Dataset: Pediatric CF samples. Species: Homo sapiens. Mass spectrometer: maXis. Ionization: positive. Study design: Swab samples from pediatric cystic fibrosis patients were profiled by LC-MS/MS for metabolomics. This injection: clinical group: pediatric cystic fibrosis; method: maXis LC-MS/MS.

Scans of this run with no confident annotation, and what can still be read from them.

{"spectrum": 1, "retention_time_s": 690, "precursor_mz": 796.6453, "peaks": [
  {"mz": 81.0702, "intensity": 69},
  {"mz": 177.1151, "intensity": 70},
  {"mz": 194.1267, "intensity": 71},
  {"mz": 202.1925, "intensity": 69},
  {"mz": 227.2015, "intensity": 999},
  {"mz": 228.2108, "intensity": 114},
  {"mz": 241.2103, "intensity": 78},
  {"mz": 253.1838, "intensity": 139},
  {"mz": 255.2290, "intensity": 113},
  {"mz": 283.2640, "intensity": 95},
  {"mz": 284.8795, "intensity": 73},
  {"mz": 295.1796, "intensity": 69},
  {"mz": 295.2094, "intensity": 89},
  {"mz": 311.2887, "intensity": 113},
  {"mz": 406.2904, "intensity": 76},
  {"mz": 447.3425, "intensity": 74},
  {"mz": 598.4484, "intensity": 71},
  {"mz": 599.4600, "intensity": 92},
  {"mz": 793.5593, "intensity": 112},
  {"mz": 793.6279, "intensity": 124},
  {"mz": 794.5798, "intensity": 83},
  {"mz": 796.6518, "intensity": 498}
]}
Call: Low-mass fragments fit 81.0702 C6H9+.

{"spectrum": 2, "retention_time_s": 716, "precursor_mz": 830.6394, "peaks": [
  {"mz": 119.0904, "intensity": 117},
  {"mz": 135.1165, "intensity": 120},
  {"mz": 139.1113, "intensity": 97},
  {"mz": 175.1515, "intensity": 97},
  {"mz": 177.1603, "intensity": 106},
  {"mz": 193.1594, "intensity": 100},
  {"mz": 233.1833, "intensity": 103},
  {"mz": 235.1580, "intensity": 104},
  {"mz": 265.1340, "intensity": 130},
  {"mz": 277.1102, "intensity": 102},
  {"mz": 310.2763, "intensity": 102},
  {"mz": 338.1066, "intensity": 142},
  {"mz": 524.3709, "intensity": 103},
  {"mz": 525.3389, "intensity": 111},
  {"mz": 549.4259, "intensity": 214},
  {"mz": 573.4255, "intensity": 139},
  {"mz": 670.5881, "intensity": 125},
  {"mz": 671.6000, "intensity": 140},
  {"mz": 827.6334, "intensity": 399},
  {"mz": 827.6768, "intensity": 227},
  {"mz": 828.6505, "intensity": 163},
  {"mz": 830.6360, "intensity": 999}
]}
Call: Low-mass fragments fit 135.1165 C10H15+.

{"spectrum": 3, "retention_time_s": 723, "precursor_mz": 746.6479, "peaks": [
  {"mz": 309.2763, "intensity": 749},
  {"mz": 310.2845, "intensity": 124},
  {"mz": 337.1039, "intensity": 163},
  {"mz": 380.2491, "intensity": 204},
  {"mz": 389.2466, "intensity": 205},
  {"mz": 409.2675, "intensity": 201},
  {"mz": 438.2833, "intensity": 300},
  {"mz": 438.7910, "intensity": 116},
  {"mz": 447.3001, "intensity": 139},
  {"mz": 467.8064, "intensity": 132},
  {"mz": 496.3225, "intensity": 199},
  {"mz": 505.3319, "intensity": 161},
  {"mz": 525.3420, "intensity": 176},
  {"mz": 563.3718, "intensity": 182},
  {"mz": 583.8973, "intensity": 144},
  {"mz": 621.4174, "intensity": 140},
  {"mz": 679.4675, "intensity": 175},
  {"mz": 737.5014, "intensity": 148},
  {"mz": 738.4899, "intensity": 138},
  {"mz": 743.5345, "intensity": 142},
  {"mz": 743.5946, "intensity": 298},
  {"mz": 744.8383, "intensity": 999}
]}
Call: No annotation.

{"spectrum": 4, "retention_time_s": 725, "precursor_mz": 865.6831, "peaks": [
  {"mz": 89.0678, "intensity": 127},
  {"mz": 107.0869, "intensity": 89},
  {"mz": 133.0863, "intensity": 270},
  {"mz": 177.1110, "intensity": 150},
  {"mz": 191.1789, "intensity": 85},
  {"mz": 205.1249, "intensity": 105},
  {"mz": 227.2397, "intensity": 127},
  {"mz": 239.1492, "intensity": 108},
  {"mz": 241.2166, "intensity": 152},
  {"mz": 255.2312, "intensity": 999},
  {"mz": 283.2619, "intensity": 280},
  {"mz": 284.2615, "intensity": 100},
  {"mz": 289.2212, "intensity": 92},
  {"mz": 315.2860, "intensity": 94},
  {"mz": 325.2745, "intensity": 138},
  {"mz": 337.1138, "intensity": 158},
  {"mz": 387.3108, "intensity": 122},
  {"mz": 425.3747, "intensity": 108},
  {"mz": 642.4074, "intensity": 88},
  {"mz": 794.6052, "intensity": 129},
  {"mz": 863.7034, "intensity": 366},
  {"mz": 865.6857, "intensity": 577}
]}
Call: Low-mass fragments fit 133.0863 C6H13O3+. Commonly read as 133.0863 (polyethylene glycol unit), though other structures fit.

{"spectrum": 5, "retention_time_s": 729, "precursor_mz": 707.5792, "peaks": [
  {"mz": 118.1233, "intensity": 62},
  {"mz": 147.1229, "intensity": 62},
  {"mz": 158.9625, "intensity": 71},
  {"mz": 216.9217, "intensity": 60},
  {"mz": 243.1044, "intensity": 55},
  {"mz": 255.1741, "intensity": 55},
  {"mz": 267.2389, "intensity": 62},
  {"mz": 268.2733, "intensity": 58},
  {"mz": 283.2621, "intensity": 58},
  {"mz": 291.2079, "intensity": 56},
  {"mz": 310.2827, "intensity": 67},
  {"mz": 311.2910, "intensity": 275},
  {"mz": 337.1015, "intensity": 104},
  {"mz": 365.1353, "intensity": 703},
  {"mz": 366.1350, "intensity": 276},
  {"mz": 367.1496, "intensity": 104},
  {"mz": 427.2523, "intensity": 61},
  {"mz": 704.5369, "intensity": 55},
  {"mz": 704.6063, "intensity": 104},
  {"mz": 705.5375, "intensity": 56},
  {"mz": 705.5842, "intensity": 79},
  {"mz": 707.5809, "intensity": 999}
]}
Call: Low-mass fragments fit 147.1229 C5H15N4O+.

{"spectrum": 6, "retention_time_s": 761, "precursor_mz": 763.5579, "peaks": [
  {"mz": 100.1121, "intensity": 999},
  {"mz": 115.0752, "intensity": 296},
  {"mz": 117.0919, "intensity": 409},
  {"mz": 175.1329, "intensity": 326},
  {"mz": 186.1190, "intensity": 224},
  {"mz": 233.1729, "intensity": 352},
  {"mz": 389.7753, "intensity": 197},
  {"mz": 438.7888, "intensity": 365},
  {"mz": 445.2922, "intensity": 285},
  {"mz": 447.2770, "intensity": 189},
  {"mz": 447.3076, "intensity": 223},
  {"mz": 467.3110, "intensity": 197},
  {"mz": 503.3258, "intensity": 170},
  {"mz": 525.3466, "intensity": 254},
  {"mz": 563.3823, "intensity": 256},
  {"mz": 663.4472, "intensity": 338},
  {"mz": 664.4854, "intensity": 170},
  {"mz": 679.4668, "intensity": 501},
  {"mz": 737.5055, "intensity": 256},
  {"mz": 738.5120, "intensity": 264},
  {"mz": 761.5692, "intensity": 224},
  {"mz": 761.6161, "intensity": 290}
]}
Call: Low-mass fragments fit 115.0752 C6H11O2+, 100.1121 C6H14N+.

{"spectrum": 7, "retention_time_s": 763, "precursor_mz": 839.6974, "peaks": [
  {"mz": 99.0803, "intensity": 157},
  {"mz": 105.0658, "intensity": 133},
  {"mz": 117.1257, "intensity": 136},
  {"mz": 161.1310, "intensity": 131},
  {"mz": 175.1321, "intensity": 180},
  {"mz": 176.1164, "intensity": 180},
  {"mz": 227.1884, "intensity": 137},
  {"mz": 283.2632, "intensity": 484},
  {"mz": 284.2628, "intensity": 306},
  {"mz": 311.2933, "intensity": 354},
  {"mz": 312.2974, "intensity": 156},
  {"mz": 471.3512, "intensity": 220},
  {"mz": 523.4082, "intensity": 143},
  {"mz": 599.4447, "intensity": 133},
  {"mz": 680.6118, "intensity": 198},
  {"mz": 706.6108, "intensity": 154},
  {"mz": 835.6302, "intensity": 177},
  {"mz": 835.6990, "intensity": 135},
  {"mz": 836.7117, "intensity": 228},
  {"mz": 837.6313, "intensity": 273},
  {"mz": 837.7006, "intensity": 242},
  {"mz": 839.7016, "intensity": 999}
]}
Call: Low-mass fragments fit 105.0658 C3H9N2O2+, 99.0803 C6H11O+.

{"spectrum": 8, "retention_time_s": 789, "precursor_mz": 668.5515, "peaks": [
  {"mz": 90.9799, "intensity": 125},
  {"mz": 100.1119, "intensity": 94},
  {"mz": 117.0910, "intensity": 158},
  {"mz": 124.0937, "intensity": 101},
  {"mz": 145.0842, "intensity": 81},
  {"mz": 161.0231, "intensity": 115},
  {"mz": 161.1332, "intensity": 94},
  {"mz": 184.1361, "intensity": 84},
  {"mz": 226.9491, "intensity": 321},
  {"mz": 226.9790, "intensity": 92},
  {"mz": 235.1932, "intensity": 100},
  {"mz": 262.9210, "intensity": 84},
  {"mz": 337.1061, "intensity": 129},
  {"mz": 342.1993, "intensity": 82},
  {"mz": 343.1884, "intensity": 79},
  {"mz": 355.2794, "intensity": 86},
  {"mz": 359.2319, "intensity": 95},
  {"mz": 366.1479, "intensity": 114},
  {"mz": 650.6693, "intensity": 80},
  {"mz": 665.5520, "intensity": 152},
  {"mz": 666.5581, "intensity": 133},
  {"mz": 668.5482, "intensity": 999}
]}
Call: Low-mass fragments fit 117.0910 C6H13O2+, 100.1119 C6H14N+.
